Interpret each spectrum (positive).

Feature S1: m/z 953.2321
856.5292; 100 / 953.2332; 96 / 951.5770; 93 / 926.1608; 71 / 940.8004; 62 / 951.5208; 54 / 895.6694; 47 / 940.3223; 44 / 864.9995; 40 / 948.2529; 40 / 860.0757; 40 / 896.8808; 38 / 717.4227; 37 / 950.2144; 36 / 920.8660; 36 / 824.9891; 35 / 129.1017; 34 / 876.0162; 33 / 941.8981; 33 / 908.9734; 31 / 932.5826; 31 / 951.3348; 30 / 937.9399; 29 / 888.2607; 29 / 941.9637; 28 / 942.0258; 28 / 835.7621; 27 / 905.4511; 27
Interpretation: Likely multiply charged ion. Another ion of the same compound would help confirm this. The spectrum may be mixed. Elutes at 7.8 min. CE 15.

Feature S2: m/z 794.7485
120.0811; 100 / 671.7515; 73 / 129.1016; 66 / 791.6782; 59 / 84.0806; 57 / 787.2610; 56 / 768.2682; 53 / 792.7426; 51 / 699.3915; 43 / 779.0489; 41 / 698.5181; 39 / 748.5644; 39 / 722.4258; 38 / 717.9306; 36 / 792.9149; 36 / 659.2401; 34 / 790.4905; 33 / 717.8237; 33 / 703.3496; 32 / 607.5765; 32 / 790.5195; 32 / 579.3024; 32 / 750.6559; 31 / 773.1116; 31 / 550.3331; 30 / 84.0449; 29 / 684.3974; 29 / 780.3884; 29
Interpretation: Not annotated. The spectrum may be mixed. Elutes at 7.8 min. CE 15.

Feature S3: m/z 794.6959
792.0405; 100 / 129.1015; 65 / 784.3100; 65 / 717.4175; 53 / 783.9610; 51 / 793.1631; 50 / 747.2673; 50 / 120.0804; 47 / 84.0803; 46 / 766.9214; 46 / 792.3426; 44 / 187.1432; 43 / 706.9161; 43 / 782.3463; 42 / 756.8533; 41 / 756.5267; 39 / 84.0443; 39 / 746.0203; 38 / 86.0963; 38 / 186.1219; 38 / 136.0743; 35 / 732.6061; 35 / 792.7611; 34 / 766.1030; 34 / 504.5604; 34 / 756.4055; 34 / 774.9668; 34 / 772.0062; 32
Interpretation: Not annotated. The spectrum may be mixed. Elutes at 7.8 min. CE 15.

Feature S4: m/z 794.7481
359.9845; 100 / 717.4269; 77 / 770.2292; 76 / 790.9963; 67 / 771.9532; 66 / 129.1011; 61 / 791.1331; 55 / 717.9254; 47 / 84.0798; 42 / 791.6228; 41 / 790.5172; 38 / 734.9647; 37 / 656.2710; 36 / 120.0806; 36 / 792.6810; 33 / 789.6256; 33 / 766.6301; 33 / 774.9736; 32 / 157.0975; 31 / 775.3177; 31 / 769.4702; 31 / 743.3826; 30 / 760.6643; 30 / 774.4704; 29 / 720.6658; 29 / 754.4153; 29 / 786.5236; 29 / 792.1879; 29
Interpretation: Not annotated. The spectrum may be mixed. Elutes at 7.7 min. CE 15.

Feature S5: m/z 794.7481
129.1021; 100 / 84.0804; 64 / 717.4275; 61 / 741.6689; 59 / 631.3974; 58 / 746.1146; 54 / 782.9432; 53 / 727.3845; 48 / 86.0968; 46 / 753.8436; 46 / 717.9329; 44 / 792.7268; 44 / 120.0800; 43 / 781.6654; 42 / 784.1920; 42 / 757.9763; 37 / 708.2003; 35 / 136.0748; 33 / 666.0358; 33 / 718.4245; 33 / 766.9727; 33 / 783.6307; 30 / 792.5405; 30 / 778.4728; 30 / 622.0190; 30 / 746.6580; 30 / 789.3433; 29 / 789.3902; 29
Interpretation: No annotation. The spectrum may be mixed. Elutes at 7.7 min. CE 15.

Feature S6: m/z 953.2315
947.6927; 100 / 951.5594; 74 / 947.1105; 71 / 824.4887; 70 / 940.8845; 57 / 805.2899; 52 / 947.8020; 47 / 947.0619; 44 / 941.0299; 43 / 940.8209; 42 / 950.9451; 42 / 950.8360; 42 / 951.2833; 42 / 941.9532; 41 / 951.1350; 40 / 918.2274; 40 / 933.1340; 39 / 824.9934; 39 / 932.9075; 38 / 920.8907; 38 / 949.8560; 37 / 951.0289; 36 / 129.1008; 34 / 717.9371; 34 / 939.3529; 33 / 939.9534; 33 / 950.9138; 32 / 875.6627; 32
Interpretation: Likely multiply charged ion. Another ion of the same compound would help confirm this. The spectrum may be mixed. Elutes at 7.7 min. CE 15.

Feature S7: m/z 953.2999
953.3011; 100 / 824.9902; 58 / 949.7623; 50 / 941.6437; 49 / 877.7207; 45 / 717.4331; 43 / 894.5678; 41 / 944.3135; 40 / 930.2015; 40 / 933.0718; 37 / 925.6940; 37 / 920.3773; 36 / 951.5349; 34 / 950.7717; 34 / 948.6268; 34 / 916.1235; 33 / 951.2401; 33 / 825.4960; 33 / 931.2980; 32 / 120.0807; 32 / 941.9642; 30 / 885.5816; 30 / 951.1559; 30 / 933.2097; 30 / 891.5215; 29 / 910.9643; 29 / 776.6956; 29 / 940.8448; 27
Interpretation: Likely multiply charged ion. Another ion of the same compound would help confirm this. The spectrum may be mixed. Elutes at 7.7 min. CE 15.

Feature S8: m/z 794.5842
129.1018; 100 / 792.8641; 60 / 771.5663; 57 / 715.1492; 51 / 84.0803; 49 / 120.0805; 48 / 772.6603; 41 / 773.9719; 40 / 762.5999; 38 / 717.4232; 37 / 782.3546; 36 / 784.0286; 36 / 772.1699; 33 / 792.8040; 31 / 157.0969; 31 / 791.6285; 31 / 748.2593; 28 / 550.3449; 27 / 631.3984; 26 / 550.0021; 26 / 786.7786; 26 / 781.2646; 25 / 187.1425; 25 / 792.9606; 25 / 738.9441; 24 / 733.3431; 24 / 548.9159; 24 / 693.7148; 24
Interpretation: Likely multiply charged ion. Another ion of the same compound would help confirm this. The spectrum may be mixed. Elutes at 7.6 min. CE 15.

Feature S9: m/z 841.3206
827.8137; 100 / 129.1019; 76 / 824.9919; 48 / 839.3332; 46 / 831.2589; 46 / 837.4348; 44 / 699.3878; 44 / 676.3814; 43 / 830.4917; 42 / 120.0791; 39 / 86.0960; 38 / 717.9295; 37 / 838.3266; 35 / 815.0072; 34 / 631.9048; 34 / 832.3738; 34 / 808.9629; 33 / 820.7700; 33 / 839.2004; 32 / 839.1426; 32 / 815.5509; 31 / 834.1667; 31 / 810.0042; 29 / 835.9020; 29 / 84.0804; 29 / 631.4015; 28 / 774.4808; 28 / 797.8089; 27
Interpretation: No annotation. The spectrum may be mixed. Elutes at 7.7 min. CE 15.

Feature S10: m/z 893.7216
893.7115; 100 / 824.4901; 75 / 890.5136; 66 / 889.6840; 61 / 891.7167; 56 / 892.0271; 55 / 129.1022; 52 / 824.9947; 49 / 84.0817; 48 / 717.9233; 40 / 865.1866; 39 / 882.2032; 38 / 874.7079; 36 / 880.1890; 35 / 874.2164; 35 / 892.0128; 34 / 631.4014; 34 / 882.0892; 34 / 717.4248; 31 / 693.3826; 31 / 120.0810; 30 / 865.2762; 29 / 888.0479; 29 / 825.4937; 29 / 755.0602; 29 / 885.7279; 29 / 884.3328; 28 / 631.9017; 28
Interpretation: Likely multiply charged ion. Another ion of the same compound would help confirm this. The spectrum may be mixed. Elutes at 7.7 min. CE 15.

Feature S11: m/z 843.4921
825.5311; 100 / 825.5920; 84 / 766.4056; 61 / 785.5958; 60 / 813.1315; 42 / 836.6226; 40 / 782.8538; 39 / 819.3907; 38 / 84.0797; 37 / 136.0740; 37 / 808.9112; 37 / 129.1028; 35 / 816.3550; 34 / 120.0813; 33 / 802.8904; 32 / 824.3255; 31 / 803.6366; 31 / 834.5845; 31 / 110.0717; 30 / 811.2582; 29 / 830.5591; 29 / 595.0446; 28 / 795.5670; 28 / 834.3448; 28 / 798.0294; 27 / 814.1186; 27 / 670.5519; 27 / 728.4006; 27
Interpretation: Unassigned. The spectrum may be mixed. Elutes at 7.9 min. CE 15.

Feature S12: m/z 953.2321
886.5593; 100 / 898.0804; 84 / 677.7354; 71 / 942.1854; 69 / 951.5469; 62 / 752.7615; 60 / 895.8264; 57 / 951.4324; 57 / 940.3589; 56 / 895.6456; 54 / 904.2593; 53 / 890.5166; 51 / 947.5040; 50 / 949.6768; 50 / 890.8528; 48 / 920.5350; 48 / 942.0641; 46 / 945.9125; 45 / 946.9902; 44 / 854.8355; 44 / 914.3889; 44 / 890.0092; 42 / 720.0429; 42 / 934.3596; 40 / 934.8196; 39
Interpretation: Likely multiply charged ion. Another ion of the same compound would help confirm this. The spectrum may be mixed. Elutes at 7.8 min. CE 15.

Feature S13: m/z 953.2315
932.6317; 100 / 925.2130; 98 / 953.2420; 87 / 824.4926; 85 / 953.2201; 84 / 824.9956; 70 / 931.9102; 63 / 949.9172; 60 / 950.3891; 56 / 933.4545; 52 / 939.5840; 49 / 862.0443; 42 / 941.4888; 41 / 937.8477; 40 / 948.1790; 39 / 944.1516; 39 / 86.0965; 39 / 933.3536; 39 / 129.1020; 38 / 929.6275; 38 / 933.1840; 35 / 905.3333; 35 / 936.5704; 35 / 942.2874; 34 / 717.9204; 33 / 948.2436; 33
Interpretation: Likely multiply charged ion. Another ion of the same compound would help confirm this. The spectrum may be mixed. Elutes at 7.7 min. CE 15.

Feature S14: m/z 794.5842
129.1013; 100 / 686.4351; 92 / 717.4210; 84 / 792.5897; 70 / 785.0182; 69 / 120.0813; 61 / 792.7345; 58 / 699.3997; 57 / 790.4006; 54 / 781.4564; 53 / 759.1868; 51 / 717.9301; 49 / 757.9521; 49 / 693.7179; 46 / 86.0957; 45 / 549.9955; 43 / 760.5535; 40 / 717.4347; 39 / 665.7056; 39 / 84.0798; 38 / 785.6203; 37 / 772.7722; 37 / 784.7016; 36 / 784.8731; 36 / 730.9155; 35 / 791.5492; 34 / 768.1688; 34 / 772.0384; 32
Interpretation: Likely multiply charged ion. Another ion of the same compound would help confirm this. The spectrum may be mixed. Elutes at 7.7 min. CE 15.

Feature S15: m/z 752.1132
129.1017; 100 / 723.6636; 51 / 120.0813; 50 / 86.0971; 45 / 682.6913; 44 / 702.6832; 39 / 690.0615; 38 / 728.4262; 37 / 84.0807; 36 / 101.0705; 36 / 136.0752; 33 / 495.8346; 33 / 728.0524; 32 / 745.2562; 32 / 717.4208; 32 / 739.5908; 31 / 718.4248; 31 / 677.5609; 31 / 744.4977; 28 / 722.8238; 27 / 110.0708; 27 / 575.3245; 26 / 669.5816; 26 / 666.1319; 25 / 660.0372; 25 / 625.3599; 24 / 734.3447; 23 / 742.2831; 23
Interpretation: No annotation. The spectrum may be mixed. Elutes at 7.8 min. CE 15.

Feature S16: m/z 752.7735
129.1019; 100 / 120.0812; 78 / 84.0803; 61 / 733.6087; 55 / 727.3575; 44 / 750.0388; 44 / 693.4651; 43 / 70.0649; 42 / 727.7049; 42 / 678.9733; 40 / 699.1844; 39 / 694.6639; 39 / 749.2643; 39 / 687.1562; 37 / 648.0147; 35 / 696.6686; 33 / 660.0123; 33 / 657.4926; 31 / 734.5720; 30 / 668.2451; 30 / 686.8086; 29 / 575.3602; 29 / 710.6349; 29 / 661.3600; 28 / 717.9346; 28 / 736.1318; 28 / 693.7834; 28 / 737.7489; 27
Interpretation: No annotation. The spectrum may be mixed. Elutes at 7.9 min. CE 15.

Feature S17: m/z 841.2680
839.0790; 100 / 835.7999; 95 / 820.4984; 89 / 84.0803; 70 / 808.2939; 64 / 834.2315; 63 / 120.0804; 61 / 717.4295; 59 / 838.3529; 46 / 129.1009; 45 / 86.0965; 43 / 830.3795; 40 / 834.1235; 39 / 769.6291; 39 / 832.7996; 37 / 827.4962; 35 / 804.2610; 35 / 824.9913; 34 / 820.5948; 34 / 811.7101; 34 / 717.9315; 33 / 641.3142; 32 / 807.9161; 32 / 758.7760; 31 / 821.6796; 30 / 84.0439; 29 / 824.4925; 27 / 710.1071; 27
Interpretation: Unassigned. The spectrum may be mixed. Elutes at 7.9 min. CE 15.

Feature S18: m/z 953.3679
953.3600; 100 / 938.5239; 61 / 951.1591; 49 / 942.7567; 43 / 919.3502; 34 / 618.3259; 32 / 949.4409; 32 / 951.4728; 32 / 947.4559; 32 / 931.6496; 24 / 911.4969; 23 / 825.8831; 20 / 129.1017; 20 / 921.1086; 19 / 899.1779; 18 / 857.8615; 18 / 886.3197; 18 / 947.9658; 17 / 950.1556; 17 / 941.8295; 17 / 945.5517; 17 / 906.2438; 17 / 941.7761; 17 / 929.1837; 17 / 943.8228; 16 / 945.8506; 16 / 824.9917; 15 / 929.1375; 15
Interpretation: Likely multiply charged ion. Another ion of the same compound would help confirm this. The spectrum may be mixed. Elutes at 7.8 min. CE 15.

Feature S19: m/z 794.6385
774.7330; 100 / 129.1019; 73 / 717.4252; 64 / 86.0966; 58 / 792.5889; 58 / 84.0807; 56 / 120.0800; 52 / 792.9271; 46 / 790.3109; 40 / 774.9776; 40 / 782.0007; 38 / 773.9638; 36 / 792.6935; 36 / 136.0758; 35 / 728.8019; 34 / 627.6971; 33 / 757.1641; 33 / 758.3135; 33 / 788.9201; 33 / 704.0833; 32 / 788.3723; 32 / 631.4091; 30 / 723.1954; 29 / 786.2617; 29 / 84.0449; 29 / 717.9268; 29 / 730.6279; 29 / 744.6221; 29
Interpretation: Unknown. The spectrum may be mixed. Elutes at 7.7 min. CE 15.

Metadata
MS platform: Waters SYNAPT G2-S
